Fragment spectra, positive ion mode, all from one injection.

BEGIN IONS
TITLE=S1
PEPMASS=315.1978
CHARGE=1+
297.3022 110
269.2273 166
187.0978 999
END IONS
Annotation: Best ion formula, uncertain: C20H27O3+. A better scan would help confirm this. Much of the strong signal is not assigned to this ion. RT 237 s.

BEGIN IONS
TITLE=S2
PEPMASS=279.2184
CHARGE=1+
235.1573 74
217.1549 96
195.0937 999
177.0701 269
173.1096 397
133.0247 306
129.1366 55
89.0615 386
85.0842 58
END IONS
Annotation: Ion formula C14H31O5+; adduct and structure open. A better scan would help confirm this. Much of the strong signal is not assigned to this ion. RT 222 s.

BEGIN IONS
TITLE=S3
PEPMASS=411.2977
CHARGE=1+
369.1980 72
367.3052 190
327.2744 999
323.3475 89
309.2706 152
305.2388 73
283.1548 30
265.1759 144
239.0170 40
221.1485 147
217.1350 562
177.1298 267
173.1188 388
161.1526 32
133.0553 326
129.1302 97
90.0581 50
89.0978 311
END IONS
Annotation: Ion formula C20H43O8+; adduct and structure open. A better scan would help confirm this. Much of the strong signal is not assigned to this ion. RT 216 s.

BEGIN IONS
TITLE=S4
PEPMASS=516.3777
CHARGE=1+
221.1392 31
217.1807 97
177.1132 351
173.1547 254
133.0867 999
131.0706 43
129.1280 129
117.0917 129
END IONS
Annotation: [M+NH4]+ of C24H50O10; best candidate, uncertain: CCCCCCOCCOCCOCCOCCOCCOCCOCCOCCOCCO. Class: Organooxygen compounds. RT 206 s.
Assigned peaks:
- 117.0917: C6H13O2+
- 129.1280: C8H17O+
- 131.0706: C6H11O3+
- 133.0867: C6H13O3+
- 173.1547: C10H21O2+
- 177.1132: C8H17O4+
- 217.1807: C12H25O3+
Candidates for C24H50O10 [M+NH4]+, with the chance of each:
- CCCCCCOCCOCCOCCOCCOCCOCCOCCOCCOCCO: 0.62
- CCC(C)CCOCCOCCOCCOCCOCCOCCOCCOCCOCCO (in silico): 0.03
- other: 0.35

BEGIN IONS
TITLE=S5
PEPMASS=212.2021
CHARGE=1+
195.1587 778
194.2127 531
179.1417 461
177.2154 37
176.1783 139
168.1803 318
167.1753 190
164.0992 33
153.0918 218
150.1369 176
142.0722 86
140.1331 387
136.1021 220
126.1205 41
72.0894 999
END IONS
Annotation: Best ion formula, uncertain: C13H26NO+. A better scan would help confirm this. Much of the strong signal is not assigned to this ion. RT 202 s.

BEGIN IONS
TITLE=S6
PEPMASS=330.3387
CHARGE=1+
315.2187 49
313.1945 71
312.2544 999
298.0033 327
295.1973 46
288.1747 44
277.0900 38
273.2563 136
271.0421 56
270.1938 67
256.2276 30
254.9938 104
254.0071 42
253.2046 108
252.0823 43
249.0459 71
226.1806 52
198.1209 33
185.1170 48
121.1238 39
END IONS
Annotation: Best ion formula, uncertain: C20H44NO2+. Much of the strong signal is not assigned to this ion. RT 194 s.

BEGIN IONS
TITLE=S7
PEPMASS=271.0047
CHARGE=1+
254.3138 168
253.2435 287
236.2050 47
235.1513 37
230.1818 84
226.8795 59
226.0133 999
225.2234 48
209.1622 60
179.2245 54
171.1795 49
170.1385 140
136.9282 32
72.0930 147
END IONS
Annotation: Likely inorganic or metal-containing ion. A better scan would help confirm this. RT 229 s.

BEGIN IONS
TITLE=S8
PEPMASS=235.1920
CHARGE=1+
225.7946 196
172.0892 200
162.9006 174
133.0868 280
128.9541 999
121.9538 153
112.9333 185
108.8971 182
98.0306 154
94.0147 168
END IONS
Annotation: Best ion formula, uncertain: C12H27O4+. A better scan would help confirm this. RT 227 s.

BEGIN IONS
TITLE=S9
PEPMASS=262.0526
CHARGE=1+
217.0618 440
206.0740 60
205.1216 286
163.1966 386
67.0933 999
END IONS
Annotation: Best ion formula, uncertain: C11H13NNaO3S+. This ion alone may not settle the call. Much of the strong signal is not assigned to this ion. RT 191 s.

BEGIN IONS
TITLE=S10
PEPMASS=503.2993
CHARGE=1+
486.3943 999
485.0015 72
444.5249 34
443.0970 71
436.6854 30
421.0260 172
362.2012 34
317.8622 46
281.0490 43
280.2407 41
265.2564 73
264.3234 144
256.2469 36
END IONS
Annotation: Best ion formula, uncertain: C24H43N2O9+. This ion alone may not settle the call. Much of the strong signal is not assigned to this ion. RT 214 s.

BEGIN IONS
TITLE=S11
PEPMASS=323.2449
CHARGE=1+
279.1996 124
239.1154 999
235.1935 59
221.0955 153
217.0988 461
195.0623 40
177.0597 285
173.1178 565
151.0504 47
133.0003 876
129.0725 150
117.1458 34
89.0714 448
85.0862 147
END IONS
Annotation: Ion formula C16H35O6+; adduct and structure open. A better scan would help confirm this. Much of the strong signal is not assigned to this ion. RT 220 s.

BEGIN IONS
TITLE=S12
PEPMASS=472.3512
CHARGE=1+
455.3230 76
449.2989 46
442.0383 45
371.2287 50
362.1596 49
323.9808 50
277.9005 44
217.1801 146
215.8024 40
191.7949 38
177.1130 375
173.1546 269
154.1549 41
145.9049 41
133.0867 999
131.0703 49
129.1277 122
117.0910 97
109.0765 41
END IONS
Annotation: [M+NH4]+ of C22H46O9; best candidate, uncertain: CCCCCCOCCOCCOCCOCCOCCOCCOCCOCCO. RT 206 s.
Assigned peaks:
- 117.0910: C6H13O2+
- 129.1277: C8H17O+
- 131.0703: C6H11O3+
- 133.0867: C6H13O3+
- 173.1546: C10H21O2+
- 177.1130: C8H17O4+
- 217.1801: C12H25O3+
- 371.2287: C16H35O9+
- 455.3230: C22H47O9+ (loss of NH3)
Candidates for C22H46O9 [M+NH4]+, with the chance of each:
- CCCCCCOCCOCCOCCOCCOCCOCCOCCOCCO: 0.64
- CCC(C)CCOCCOCCOCCOCCOCCOCCOCCOCCO: 0.08
- other: 0.28

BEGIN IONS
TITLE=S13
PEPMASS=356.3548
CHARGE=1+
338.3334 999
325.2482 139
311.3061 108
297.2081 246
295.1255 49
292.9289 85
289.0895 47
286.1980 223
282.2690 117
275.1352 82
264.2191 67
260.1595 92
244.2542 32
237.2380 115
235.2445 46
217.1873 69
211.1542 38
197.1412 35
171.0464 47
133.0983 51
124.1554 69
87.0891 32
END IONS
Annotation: Best ion formula, uncertain: C22H46NO2+. A better scan would help confirm this. Much of the strong signal is not assigned to this ion. RT 209 s.

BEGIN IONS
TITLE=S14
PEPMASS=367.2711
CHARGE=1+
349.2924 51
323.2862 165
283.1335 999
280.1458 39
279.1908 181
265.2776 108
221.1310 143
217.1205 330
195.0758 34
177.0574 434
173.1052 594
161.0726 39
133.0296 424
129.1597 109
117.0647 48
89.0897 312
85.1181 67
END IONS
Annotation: Ion formula C18H39O7+; adduct and structure open. A better scan would help confirm this. Much of the strong signal is not assigned to this ion. RT 215 s.

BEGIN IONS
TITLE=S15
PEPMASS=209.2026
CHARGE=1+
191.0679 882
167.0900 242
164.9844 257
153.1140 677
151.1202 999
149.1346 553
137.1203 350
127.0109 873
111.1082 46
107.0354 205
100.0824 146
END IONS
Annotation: Best ion formula, uncertain: C13H25N2+. A better scan would help confirm this. Much of the strong signal is not assigned to this ion. RT 211 s.

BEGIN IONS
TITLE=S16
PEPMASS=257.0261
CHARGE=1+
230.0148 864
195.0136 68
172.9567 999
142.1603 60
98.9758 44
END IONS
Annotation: Likely formula C11H10Cl2N2O ([M+H]+, ion C11H11Cl2N2O+). Class: Benzene and substituted derivatives. A better scan would help confirm this. RT 198 s.
Assigned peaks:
- 98.9758: C3ClN2+
- 172.9567: C7H3Cl2O+ (loss of C4H8N2)
- 230.0148: C10H10Cl2NO+ (loss of HCN)

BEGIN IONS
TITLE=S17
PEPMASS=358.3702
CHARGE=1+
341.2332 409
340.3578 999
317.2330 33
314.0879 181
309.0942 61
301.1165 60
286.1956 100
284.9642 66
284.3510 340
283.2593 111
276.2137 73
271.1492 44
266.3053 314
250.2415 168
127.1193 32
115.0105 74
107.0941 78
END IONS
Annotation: Best ion formula, uncertain: C22H48NO2+. RT 239 s.

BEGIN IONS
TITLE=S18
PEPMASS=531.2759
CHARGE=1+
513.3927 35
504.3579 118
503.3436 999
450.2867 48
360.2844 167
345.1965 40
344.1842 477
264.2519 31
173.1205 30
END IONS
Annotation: Ion formula C30H31N10+; adduct and structure open. A better scan would help confirm this. Much of the strong signal is not assigned to this ion. RT 200 s.

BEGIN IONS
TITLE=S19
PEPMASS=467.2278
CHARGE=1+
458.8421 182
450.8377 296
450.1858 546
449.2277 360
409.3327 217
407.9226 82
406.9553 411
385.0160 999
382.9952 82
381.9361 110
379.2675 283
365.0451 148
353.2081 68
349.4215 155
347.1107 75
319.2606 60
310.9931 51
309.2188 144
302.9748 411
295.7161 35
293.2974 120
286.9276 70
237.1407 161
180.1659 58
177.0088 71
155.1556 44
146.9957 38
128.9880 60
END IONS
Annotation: Best ion formula, uncertain: C22H36NaO9+. This ion alone may not settle the call. Much of the strong signal is not assigned to this ion. RT 215 s.

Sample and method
Species: Homo sapiens
Mass spectrometer: LTQ Orbitrap Velos
Strain: HEK293T
Treatment: viral protein NSP8 plasmid
Material: cells
Time: 48 h
Title: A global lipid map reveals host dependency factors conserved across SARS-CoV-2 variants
